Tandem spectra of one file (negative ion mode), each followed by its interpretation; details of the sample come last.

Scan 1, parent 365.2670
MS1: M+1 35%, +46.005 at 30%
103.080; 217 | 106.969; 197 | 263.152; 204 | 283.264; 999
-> Ion formula probably C20H38NaO4-. Another ion of the same compound would help confirm this. (p = 0.62). RT 503 s. Energy setting: 30.
Peaks:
  283.264 C18H35O2-

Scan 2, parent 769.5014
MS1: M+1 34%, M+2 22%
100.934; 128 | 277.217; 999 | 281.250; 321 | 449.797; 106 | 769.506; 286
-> Likely formula C42H75O10P ([M-H]-, ion C42H74O10P-). Likely class: Glycerophospholipids. (p = 0.73). RT 503 s. Energy setting: 30.
Peaks:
  277.217 C18H29O2-
  769.506 C42H74O10P- (precursor)

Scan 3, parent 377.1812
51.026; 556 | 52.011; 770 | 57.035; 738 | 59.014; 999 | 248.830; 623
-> Ion formula C17H29O9-; adduct and structure open. Some main peaks are unassigned, so the spectrum may be mixed. The spectrum may be mixed. RT 502 s. Energy setting: 30.

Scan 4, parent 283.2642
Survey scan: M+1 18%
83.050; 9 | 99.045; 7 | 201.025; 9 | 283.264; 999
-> Ion formula probably C18H35O2-. May be an in-source fragment. (p = 0.70). RT 504 s. Energy setting: 30.
Peaks:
  83.050 C5H7O-
  99.045 C5H7O2-
  283.264 C18H35O2- (precursor)

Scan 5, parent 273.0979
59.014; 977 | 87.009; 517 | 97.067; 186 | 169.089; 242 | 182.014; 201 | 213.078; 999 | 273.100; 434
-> Ion formula C12H17O7-; adduct and structure open. (p = 0.99) The spectrum may be mixed. RT 504 s. Energy setting: 30.
Peaks:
  59.014 C2H3O2-
  87.009 C3H3O3-
  97.067 C6H9O-
  273.100 C12H17O7- (precursor)

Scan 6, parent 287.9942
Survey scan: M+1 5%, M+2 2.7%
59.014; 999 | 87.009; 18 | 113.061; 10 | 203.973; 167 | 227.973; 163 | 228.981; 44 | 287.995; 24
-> Mass differences fit C2H4O2 to 227.973. Candidate ion formulas, none certain: C8H8N3O5P2- (score 0.68, explains 96%); C6H11NO8PS- (score 0.19, explains 100%). Top candidate: [M-H]- of C8H9N3O5P2. Under C8H8N3O5P2-: peaks explained: 227.973 C6H4N3O3P2-, 203.973 C4H4N3O3P2-, 59.014 C2H3O2-. RT 502 s. Energy setting: 30.

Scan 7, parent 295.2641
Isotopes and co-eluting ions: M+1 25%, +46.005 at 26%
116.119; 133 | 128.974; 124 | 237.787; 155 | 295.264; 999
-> Ion formula probably C19H35O2-. May be an in-source fragment. RT 503 s. Energy setting: 30.

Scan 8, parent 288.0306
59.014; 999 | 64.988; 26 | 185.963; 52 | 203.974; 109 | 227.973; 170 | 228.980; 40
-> Candidate ion formulas, none certain: C11H12Cl2N3O2- (score 0.61, explains 85%). Top candidate: [M-H]- of C11H13Cl2N3O2. Under C11H12Cl2N3O2-: assigned ions: 227.973 C8H4Cl2N3O-, 203.974 C6H4Cl2N3O-, 185.963 C6H2Cl2N3-, 59.014 C2H3O2-. The spectrum may be mixed. RT 504 s. Energy setting: 30.

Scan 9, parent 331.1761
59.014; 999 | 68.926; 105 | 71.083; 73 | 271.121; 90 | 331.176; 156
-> Ion formula probably C16H27O7-. (p = 0.66) The spectrum may be mixed. RT 503 s. Energy setting: 30.
Peaks:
  59.014 C2H3O2-
  331.176 C16H27O7- (precursor)

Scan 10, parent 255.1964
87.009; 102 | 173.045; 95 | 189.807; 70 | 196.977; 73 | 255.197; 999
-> Ion formula probably C15H27O3-. The spectrum may be mixed. RT 502 s. Energy setting: 30.

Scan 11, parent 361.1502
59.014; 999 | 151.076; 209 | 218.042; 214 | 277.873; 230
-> Ion formula probably C16H25O9-. This scan alone may not settle the call. (p = 0.86) The spectrum may be mixed. RT 503 s. Energy setting: 30.
Peaks:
  59.014 C2H3O2-
  151.076 C9H11O2-

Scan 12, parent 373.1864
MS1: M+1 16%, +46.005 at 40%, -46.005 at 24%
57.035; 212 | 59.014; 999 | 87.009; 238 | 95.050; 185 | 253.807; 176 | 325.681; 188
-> Ion formula probably C18H29O8-. (p = 0.69). RT 504 s. Energy setting: 30.
Peaks:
  57.035 C3H5O-
  59.014 C2H3O2-
  87.009 C3H3O3-
  95.050 C6H7O-

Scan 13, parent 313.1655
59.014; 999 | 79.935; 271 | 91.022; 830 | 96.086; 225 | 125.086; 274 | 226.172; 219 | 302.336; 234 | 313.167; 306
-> Ion formula probably C16H25O6-. This scan alone may not settle the call. The spectrum may be mixed. RT 503 s. Energy setting: 30.

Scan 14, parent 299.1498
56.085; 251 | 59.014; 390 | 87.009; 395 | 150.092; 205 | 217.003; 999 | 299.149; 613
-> Ion formula probably C15H23O6-. This scan alone may not settle the call. The spectrum may be mixed. RT 503 s. Energy setting: 30.

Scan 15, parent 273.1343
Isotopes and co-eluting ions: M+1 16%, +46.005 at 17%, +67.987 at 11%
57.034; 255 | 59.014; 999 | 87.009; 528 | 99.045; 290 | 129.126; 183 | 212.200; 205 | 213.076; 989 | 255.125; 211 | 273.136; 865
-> Mass differences fit H2O to 255.125. RT 502 s. Energy setting: 30.

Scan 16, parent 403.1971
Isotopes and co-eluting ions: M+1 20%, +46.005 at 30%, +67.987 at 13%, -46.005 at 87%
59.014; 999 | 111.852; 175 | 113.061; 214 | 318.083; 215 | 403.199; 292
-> Ion formula probably C19H31O9-. (p = 0.71). RT 504 s. Energy setting: 30.
Peaks:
  59.014 C2H3O2-
  113.061 C6H9O2-
  403.199 C19H31O9- (precursor)

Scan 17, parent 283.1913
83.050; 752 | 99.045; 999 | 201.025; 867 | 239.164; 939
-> Ion formula C16H27O4-; adduct and structure open. This scan alone may not settle the call. The spectrum may be mixed. RT 503 s. Energy setting: 30.

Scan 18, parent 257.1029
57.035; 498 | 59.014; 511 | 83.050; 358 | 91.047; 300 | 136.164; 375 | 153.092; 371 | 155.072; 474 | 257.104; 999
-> Ion formula probably C12H17O6-. (p = 0.76) The spectrum may be mixed. RT 504 s. Energy setting: 30.
Peaks:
  57.035 C3H5O-
  59.014 C2H3O2-
  83.050 C5H7O-
  153.092 C9H13O2-
  155.072 C8H11O3-
  257.104 C12H17O6- (precursor)

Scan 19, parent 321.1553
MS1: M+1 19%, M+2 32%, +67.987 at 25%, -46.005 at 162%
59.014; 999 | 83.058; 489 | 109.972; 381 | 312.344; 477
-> Ion formula probably C14H25O8-. This scan alone may not settle the call. Some main peaks are unassigned, so the spectrum may be mixed. RT 503 s. Energy setting: 30.

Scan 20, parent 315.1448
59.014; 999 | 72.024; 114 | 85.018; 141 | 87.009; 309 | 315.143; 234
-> Ion formula probably C15H23O7-. This scan alone may not settle the call. (p = 0.84) The spectrum may be mixed. RT 504 s. Energy setting: 30.
Peaks:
  59.014 C2H3O2-
  87.009 C3H3O3-
  315.143 C15H23O7- (precursor)

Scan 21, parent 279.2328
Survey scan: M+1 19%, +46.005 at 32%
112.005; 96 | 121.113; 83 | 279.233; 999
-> Ion formula probably C18H31O2-. May be an in-source fragment. RT 503 s. Energy setting: 30.

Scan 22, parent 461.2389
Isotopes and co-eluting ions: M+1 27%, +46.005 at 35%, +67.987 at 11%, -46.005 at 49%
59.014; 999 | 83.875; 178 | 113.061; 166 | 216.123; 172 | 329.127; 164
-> Ion formula C22H37O10-; adduct and structure open. This scan alone may not settle the call. (p = 0.94). RT 503 s. Energy setting: 30.
Peaks:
  59.014 C2H3O2-
  113.061 C6H9O2-

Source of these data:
Species: Caenorhabditis elegans
Acquired on: Thermo Orbitrap ID-X Tribrid
Preparation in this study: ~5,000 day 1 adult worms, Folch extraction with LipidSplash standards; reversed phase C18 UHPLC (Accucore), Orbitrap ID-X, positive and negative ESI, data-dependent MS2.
Genotype: osm-8(dr170) mutant
Time: day 1 adult
Material: whole worms (day 1 adults)
Method: negative mode lipidomics, C18
Medium: NGM plates with OP50, 51 mM NaCl
Data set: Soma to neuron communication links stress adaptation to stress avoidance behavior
